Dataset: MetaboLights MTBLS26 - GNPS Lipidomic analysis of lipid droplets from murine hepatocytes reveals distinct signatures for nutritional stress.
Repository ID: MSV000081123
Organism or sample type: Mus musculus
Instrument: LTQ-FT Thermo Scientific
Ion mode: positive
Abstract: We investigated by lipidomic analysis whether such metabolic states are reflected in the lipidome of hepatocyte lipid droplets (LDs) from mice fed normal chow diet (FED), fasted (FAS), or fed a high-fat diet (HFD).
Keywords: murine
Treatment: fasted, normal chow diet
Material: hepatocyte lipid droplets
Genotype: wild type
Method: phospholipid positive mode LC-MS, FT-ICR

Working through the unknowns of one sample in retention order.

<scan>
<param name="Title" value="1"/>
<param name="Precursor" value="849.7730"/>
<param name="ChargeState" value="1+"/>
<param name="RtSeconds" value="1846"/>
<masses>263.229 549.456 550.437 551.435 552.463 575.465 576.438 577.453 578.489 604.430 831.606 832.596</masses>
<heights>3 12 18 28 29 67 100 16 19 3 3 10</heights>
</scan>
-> Best ion formula, uncertain: C53H102NO6+. The selected precursor is its M+1 isotope peak.

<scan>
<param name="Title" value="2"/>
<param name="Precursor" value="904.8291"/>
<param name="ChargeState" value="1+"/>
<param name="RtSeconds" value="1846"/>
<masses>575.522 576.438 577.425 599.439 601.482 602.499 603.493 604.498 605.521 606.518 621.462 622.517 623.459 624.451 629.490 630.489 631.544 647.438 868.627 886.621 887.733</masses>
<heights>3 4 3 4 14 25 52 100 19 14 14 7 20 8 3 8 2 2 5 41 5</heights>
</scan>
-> Best ion formula, uncertain: C57H110NO6+. This scan alone may not settle the call. Some main peaks are unassigned, so the spectrum may be mixed.

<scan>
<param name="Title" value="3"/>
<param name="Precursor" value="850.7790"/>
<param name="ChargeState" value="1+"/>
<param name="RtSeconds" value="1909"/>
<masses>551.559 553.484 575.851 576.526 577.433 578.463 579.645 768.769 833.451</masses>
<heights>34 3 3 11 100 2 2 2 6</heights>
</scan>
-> Best ion formula, uncertain: C53H102NO6+. The selected precursor is its M+2 isotope peak.
